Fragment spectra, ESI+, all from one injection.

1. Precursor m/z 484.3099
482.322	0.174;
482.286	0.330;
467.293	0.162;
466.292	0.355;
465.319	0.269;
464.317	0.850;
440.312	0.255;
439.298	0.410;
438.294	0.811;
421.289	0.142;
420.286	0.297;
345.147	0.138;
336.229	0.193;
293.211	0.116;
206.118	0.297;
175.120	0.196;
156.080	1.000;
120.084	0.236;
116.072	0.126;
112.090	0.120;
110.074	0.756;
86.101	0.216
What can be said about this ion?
Unknown. Eluted at 4.1 min.

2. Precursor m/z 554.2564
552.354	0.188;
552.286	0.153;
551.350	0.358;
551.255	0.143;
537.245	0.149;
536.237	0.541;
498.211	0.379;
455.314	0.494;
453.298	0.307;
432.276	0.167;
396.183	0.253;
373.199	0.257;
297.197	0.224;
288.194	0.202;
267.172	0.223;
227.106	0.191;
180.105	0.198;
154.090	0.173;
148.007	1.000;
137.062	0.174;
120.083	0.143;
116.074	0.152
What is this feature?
Tentatively Taurocholic acid, CC(CCC(=O)NCCS(=O)(=O)O)C1CCC2C3C(O)CC4CC(O)CCC4(C)C3CC(O)C12C or a related isomer (C26H45NO7S, [M+K]+). This ion alone may not settle the call. Eluted at 4.7 min.

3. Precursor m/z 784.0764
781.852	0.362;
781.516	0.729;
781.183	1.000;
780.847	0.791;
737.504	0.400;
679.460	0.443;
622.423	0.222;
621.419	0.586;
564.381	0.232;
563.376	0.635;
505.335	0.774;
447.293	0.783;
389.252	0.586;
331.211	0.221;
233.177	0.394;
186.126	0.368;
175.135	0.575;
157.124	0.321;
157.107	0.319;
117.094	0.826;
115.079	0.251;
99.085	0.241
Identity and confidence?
No confident match or formula. Eluted at 9.6 min.

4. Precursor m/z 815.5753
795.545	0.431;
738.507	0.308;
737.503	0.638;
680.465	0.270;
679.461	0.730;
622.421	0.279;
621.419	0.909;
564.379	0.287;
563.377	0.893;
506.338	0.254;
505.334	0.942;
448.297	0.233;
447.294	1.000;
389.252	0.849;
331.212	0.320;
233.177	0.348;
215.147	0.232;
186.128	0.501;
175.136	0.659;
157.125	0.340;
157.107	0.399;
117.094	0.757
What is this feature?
Unknown. Eluted at 9.8 min.

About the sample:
Organism or sample type: Mus musculus
Mass spectrometer: impact
This injection: treatment: uninfected control; health: healthy; method: LC-MS C18 positive ESI, maXis Impact; extract: 50% methanol; material: feces; time: day 90 post-infection; latitude and longitude as deposited: 32.84 N, 117.26 W; infection phase: post
MassIVE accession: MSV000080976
